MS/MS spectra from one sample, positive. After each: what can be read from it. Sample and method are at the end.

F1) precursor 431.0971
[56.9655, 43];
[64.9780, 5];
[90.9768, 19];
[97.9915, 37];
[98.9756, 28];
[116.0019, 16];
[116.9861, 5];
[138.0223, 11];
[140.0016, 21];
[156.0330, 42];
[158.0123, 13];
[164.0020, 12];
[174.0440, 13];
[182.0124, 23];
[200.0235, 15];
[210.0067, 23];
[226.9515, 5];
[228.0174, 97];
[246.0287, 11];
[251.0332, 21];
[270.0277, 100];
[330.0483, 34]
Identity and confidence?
Reads as calcium adduct ion (CaC15H23N2O10+). Estimated probability 0.52. Observed at 82.6 min.

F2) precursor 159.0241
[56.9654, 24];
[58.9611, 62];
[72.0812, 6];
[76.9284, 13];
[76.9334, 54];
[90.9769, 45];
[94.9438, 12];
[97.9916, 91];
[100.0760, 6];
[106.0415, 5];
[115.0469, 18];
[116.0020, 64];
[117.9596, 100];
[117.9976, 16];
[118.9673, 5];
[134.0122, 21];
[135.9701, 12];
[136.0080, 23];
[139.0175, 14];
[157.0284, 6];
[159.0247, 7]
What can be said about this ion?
Mass differences fit HF to 139.0175. Observed at 82.6 min.

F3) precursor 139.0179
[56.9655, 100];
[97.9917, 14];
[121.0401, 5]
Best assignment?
Reads as calcium adduct ion (CaC4H7N2O+). Estimated probability 0.92. Observed at 82.7 min.

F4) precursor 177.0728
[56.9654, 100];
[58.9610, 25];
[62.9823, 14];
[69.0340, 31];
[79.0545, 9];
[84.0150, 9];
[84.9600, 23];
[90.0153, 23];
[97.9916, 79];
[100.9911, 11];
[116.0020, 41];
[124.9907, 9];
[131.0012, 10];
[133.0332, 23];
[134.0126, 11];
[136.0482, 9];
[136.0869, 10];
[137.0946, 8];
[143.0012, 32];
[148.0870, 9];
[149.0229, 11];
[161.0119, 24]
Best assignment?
Small ions: 79.0545 C6H7+. Observed at 82.7 min.

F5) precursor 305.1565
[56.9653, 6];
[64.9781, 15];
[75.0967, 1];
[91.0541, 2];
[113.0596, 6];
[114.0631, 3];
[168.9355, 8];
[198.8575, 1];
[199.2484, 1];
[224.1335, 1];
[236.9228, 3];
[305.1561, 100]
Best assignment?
Small ions: 113.0596 C6H9O2+, 91.0541 C7H7+. Possible markers: 91.0541 (benzyl or tropylium). Observed at 82.7 min.

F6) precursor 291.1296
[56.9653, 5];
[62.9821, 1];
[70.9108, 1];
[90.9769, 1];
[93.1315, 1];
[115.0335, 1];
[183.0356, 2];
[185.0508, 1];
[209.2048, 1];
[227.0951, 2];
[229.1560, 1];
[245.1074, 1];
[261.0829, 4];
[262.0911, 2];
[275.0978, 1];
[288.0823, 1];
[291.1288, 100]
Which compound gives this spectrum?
The ion is C20H20P+. Observed at 82.7 min.

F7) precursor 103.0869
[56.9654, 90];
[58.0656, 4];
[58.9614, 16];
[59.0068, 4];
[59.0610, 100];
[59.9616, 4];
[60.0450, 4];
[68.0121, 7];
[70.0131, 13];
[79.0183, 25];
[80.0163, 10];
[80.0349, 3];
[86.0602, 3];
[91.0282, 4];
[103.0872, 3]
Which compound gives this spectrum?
Tentative composition C4H11N2O+. Another ion of the same compound would help confirm this. Much of the strong signal is not assigned to this ion. Observed at 82.7 min.

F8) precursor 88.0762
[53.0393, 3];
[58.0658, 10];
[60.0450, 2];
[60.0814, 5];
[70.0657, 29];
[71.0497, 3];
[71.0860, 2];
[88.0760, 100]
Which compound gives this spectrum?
Ion C4H10NO+, likely [M+H]+ of C4H9NO; structure open. Estimated probability 0.82. Observed at 82.7 min.
Chance of each structure for C4H9NO [M+H]+: 2-methylazetidin-2-ol, CC1(O)CCN1 (0.07) | 3-aminobut-3-en-2-ol, C=C(N)C(C)O (0.05) | 1-imino-2-methylpropan-2-ol, CC(C)(O)C=N (0.03) | something else (0.85)
Annotated peaks: 53.0393: C4H5+ (H2O + NH3 lost) | 58.0658: C3H8N+ (CH2O lost) | 60.0450: C2H6NO+ (C2H4 lost) | 60.0814: C3H10N+ (CO lost) | 70.0657: C4H8N+ (H2O lost) | 71.0497: C4H7O+ (NH3 lost) | 88.0760: C4H10NO+ (precursor)

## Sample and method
MS platform: Q Exactive Plus
This injection: run type: blank
Project: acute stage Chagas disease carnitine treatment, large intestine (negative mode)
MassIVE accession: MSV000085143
